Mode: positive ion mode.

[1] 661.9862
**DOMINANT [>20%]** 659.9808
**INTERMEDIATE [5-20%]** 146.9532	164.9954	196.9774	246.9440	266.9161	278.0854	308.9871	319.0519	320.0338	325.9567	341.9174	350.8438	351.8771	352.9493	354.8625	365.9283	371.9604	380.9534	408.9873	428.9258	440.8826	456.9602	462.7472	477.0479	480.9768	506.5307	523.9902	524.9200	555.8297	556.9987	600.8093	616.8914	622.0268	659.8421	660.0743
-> Likely inorganic or metal-containing ion. Confidence 0.65. Observed at 0.3 min.

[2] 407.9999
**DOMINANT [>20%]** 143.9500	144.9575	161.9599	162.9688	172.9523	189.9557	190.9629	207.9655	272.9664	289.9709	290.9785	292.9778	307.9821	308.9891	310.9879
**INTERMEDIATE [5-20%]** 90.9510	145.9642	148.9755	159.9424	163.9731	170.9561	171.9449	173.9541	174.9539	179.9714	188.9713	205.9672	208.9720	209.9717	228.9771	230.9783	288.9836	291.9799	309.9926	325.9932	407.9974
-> Likely inorganic or metal-containing ion. Confidence 0.80. Observed at 0.4 min.

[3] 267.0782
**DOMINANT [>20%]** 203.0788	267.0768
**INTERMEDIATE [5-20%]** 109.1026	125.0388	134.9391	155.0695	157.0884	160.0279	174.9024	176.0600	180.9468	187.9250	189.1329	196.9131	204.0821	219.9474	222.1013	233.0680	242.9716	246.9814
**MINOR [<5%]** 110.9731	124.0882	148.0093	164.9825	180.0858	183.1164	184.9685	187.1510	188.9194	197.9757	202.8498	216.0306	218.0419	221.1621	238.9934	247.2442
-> The ion is C10H16N2NaO3S+. Another ion of the same compound would help confirm this. Observed at 0.7 min.

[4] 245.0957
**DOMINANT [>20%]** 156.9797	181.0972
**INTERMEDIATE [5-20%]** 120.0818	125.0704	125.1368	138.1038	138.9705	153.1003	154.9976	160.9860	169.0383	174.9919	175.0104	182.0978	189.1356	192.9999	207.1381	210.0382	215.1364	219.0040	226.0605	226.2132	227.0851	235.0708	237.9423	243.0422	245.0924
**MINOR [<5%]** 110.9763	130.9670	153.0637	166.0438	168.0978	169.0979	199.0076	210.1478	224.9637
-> Ion C10H17N2O3S+, likely [M+H]+ of C10H16N2O3S; structure open. A better scan would help confirm this. Confidence 0.74. Observed at 0.7 min.
Structure candidates for C10H16N2O3S [M+H]+, most likely first: 0.44 Cyclo(L-Pro-OMet), C[S+]([O-])CCC1NC(=O)C2CCCN2C1=O; 0.56 other

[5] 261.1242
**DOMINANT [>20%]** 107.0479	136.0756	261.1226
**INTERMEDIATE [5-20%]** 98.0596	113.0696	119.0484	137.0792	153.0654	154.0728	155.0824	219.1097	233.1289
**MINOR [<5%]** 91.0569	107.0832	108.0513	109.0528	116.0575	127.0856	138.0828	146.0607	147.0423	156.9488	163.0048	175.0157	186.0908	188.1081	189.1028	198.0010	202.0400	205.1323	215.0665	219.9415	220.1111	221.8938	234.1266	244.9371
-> Neutral losses: C2H2O to 219.1097. Likely cyclo(tyrosyl-prolyl), O=C1NC(Cc2ccc(O)cc2)C(=O)N2CCCC12 or a close isomer (C14H16N2O3, [M+H]+). Confidence 0.79. Observed at 2.0 min.
Structure candidates for C14H16N2O3 [M+H]+, most likely first: 0.79 cyclo(tyrosyl-prolyl), O=C1NC(Cc2ccc(O)cc2)C(=O)N2CCCC12; 0.21 other

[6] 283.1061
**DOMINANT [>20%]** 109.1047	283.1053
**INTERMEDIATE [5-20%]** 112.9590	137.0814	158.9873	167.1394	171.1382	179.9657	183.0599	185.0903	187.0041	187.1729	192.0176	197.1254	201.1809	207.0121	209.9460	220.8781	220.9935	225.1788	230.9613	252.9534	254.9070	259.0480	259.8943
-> The ion is C14H16N2NaO3+. Another ion of the same compound would help confirm this. Much of the strong signal is not assigned to this ion. Observed at 2.0 min.

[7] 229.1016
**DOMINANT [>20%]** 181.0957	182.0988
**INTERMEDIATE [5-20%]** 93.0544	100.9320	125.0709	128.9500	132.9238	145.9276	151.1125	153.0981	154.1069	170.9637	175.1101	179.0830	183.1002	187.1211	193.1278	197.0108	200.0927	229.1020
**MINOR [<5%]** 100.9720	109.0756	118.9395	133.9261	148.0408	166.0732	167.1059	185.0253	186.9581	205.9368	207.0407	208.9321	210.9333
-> Neutral losses: CH4S to 181.0957. Best ion formula, uncertain: C10H17N2O2S+. Confidence 0.58. Observed at 2.7 min.
Structure candidates for C10H16N2O2S [M+H]+, most likely first: 0.38 cyclo(methionylpropyl), CSCCC1NC(=O)C2CCCN2C1=O; 0.62 other

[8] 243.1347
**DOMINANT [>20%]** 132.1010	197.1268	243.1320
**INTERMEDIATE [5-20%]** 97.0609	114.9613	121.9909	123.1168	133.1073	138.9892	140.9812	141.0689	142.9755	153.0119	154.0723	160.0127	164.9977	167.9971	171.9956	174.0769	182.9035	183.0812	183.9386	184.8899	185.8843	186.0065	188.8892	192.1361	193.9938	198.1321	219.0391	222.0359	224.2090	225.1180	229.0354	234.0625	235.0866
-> Neutral losses: CH2O2 to 197.1268. Best ion formula, uncertain: C11H19N2O4+. Confidence 0.60. Observed at 2.9 min.
Structure candidates for C11H18N2O4 [M+H]+, most likely first: 0.31 Pyroglutamylleucine, CC(C)CC(NC(=O)C1CCC(=O)N1)C(=O)O; 0.22 PyroglutamylIsoleucine, CCC(C)C(NC(=O)C1CCC(=O)N1)C(=O)O; 0.47 other

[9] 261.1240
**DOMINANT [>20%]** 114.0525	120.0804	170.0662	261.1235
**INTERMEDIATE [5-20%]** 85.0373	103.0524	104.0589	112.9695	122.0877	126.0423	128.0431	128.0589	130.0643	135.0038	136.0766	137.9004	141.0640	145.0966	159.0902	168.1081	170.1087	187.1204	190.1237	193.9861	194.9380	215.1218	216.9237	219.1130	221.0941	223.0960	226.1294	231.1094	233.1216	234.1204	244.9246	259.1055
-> Neutral losses: CH2O to 231.1094, C2H2O3 to 187.1204. Best ion formula, uncertain: C14H17N2O3+. Observed at 3.1 min.

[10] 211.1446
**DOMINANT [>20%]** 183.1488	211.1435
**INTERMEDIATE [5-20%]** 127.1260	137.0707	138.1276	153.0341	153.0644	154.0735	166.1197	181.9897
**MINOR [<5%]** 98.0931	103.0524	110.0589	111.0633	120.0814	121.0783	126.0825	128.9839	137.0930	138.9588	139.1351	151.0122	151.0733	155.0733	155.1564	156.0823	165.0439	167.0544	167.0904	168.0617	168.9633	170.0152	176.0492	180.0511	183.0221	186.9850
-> Neutral losses: CH3NO to 166.1197. Tentatively Cyclo(proline-leucine), CC(C)CC1NC(=O)C2CCCN2C1=O or a related isomer (C11H18N2O2, [M+H]+). Observed at 3.1 min.

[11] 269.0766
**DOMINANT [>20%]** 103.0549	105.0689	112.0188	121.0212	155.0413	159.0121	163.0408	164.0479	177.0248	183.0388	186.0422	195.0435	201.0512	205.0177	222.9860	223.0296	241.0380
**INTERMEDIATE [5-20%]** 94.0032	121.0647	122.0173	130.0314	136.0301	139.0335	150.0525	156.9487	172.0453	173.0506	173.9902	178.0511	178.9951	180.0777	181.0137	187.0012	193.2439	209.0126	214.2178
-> Reads as calcium adduct ion (CaC11H19NO2S+). Confidence 0.57. Observed at 3.2 min.

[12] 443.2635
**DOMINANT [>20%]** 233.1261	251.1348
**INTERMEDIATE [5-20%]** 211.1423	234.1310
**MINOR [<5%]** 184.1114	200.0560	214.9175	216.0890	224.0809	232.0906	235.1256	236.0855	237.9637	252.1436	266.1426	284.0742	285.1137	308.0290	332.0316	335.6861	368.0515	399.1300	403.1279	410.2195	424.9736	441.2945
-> Best ion formula, uncertain: C22H36N4NaO4+. A better scan would help confirm this. Confidence 0.87. Observed at 3.4 min.

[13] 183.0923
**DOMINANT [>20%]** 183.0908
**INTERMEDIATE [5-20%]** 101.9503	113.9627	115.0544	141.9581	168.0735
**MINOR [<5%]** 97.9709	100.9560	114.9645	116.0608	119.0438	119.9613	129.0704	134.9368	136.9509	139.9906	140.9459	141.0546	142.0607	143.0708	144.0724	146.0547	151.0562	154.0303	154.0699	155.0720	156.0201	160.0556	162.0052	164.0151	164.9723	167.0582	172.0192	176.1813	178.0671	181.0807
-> Tentatively Harman, Cc1nccc2c1[nH]c1ccccc12 (C12H10N2, [M+H]+). Observed at 3.4 min.

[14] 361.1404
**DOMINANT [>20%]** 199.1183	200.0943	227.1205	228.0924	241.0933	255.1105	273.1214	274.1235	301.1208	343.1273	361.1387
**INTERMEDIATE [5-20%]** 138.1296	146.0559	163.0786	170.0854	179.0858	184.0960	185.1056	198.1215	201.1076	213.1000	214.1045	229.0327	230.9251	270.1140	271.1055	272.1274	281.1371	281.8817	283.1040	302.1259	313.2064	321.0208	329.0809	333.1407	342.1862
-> Neutral losses: CO to 333.1407, C6H8O6 to 185.1056. Best ion formula, uncertain: C18H21N2O6+. A better scan would help confirm this. Observed at 3.8 min.

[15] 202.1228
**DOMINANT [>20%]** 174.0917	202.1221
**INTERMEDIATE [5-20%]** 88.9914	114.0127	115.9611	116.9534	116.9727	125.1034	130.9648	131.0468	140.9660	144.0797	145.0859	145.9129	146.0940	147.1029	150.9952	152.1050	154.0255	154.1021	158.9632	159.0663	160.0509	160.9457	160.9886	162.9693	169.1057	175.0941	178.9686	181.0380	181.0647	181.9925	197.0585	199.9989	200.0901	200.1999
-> Best ion formula, uncertain: C13H16NO+. A better scan would help confirm this. Observed at 3.8 min.

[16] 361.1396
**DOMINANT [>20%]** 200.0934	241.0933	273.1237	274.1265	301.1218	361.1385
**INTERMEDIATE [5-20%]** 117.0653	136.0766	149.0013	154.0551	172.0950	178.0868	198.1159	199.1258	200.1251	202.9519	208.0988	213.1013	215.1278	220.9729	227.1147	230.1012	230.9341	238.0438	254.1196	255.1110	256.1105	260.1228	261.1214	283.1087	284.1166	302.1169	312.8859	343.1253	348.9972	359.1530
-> Neutral losses: H2O to 343.1253. Best ion formula, uncertain: C18H21N2O6+. A better scan would help confirm this. Observed at 4.6 min.

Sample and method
Organism or sample type: Actinomyces naeslundii
Mass spectrometer: maXis
Material: bacterial culture extract
Medium: SHI medium
Time: 72 h
Dataset: Actinomyces naeslundi oral isolate
Repository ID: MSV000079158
